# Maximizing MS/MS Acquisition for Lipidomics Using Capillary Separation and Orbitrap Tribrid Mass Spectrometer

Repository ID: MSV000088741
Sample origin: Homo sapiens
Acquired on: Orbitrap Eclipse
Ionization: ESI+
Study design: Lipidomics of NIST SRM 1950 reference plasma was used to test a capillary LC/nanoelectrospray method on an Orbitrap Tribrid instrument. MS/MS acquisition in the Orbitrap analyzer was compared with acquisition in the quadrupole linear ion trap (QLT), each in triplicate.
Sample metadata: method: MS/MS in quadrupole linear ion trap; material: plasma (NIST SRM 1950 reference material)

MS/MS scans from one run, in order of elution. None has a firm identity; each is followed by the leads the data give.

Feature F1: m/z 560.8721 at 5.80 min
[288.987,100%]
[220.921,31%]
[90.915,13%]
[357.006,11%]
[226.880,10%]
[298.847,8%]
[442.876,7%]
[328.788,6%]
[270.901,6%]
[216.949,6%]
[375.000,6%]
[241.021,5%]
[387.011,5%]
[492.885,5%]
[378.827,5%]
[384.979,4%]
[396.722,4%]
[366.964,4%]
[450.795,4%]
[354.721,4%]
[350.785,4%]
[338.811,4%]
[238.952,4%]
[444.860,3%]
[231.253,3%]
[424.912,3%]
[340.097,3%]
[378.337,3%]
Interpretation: Likely inorganic or metal-containing ion. Confidence 0.65.

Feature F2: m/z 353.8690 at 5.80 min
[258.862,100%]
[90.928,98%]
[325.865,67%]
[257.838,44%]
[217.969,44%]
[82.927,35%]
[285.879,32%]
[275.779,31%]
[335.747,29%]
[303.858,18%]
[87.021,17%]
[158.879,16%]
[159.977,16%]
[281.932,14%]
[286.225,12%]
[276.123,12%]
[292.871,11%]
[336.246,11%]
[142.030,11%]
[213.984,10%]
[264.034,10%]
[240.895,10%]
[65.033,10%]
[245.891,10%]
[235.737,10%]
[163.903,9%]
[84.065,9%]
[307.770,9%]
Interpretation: Likely inorganic or metal-containing ion. Confidence 0.65.

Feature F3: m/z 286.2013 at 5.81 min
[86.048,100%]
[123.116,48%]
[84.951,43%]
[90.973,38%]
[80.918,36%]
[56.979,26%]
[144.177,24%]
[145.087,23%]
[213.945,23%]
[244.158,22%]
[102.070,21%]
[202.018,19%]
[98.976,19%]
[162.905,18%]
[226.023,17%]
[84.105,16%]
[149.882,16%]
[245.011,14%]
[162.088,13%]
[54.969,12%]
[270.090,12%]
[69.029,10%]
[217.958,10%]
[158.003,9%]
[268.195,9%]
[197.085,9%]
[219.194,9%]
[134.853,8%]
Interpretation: Best ion formula, uncertain: C15H28NO4+. Some main peaks are unassigned, so the spectrum may be mixed.

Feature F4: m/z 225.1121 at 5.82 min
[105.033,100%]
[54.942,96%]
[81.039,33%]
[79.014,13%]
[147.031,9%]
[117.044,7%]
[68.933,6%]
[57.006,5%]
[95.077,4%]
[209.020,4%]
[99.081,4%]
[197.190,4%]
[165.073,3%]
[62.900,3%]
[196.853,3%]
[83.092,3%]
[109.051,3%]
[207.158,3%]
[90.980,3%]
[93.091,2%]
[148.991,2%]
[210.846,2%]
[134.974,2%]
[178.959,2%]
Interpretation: Likely formula C12H16O4 ([M+H]+, ion C12H17O4+).

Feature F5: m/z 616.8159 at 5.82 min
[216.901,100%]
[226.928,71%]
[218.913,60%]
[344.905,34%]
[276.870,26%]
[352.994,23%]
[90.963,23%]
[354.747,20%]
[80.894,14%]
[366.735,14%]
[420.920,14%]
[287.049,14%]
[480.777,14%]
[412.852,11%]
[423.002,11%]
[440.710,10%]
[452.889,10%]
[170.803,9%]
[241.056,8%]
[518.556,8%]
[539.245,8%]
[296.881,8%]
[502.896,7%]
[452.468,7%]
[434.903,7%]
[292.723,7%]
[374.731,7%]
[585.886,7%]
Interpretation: Likely inorganic or metal-containing ion. Confidence 0.65.

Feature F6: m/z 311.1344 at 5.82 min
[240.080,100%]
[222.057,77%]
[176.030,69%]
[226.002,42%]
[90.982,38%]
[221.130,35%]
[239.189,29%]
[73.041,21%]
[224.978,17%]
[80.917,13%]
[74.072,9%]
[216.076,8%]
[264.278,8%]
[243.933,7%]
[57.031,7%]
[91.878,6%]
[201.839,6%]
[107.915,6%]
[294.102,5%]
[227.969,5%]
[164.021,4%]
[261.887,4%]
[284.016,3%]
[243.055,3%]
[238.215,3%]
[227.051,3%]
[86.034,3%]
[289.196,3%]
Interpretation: Likely siloxane background ion. This scan alone may not settle the call. Confidence 0.93.

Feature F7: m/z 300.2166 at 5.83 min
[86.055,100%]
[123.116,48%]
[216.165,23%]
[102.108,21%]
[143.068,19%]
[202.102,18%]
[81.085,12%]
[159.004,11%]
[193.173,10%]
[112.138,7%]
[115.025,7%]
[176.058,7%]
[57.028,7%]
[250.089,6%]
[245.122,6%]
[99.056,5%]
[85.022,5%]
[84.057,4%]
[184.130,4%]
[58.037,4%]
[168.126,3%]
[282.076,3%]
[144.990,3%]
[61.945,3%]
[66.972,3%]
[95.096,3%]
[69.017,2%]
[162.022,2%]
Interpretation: Best ion formula, uncertain: C16H30NO4+. Some main peaks are unassigned, so the spectrum may be mixed.

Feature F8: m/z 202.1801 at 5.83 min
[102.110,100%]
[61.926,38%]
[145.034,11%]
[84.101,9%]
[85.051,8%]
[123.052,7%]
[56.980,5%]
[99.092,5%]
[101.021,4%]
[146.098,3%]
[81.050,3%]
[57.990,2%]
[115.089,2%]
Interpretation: Best ion formula, uncertain: C11H24NO2+. Some main peaks are unassigned, so the spectrum may be mixed.

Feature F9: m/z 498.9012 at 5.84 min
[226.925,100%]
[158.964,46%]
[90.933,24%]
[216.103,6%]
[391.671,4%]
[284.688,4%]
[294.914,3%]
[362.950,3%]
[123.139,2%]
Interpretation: Likely inorganic or metal-containing ion. Confidence 0.65.

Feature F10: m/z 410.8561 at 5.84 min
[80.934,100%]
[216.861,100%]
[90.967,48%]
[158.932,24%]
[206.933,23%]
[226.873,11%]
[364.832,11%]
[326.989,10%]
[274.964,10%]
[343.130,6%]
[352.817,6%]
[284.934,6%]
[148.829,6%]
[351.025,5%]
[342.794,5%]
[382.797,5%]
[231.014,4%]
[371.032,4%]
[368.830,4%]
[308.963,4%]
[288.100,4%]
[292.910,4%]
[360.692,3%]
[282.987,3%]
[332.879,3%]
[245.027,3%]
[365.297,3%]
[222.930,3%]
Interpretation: Likely inorganic or metal-containing ion. Confidence 0.65.

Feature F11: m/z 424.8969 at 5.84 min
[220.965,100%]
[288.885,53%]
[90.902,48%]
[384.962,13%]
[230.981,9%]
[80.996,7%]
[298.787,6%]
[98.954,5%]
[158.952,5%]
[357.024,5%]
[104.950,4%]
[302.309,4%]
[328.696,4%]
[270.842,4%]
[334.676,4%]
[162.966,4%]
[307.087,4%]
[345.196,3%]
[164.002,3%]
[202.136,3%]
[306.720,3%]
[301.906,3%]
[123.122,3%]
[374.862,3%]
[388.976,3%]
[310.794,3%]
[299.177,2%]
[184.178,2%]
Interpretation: Likely inorganic or metal-containing ion. Confidence 0.65.

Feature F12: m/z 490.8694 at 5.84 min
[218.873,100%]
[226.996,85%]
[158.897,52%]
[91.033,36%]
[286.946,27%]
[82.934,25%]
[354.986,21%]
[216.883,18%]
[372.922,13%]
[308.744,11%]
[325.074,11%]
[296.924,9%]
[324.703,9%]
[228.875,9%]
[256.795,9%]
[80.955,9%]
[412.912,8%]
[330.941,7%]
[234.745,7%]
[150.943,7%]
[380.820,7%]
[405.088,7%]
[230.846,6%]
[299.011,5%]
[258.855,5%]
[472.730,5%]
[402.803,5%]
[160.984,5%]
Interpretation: Likely inorganic or metal-containing ion. Confidence 0.65.

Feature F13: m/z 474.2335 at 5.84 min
[216.123,100%] = C10H18NO4+
[260.118,47%] = C19H16O+•
[123.100,27%]
[176.047,9%]
[81.072,6%]
[134.022,5%]
[115.131,5%]
[216.895,5%]
[202.978,4%]
[220.059,4%] = C11H10NO4+
[260.919,4%]
[242.006,4%]
[98.960,3%]
[102.076,3%]
[405.778,2%]
[101.117,2%]
[342.733,2%]
[226.909,2%]
[273.987,2%]
[173.165,2%]
[428.161,2%]
Interpretation: Best ion formula, uncertain: C22H36NO10+. Confidence 0.54.

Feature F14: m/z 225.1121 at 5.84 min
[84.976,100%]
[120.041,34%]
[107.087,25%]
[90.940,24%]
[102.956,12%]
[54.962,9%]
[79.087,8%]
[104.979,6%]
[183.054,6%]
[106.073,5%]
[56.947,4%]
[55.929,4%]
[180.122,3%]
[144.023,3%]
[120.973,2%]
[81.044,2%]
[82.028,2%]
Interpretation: Best ion formula, uncertain: C12H17O4+. This scan alone may not settle the call. Some main peaks are unassigned, so the spectrum may be mixed.

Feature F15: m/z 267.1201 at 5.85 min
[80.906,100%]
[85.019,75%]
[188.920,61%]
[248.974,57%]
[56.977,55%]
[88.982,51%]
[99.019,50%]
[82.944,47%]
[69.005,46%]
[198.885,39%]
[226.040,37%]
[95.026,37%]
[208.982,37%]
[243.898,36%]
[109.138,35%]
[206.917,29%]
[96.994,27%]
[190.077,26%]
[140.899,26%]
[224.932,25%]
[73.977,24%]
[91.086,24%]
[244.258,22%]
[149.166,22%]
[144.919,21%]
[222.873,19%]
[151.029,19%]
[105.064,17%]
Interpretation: Unassigned.

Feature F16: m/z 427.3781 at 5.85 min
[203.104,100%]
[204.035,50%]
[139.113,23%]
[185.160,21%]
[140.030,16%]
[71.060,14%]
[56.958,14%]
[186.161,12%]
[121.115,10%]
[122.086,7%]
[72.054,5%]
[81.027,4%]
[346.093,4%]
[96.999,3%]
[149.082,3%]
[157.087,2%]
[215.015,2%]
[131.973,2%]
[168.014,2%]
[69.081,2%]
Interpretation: Composition C26H51O4+; not identified further. This scan alone may not settle the call. Some main peaks are unassigned, so the spectrum may be mixed.

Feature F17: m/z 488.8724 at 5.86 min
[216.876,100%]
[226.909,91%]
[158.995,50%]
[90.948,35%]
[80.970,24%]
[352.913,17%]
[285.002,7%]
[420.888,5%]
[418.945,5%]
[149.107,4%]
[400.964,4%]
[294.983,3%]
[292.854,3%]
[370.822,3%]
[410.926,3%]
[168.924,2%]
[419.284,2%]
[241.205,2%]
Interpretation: Likely inorganic or metal-containing ion. Confidence 0.65.

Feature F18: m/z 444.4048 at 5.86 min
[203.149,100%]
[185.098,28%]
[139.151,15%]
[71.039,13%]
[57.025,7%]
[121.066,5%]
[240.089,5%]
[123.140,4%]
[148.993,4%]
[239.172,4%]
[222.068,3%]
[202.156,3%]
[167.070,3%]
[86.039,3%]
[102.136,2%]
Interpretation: Best ion formula, uncertain: C26H54NO4+. Some main peaks are unassigned, so the spectrum may be mixed.

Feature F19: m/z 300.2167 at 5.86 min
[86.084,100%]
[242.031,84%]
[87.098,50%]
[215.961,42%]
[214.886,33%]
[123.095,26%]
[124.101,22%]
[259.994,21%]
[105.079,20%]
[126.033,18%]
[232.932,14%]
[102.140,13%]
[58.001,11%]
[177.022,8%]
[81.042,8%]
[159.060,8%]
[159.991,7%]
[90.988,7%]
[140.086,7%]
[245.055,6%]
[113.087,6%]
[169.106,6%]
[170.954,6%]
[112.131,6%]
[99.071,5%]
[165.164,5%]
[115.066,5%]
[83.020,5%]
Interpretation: Best ion formula, uncertain: C16H30NO4+. This scan alone may not settle the call. Some main peaks are unassigned, so the spectrum may be mixed.
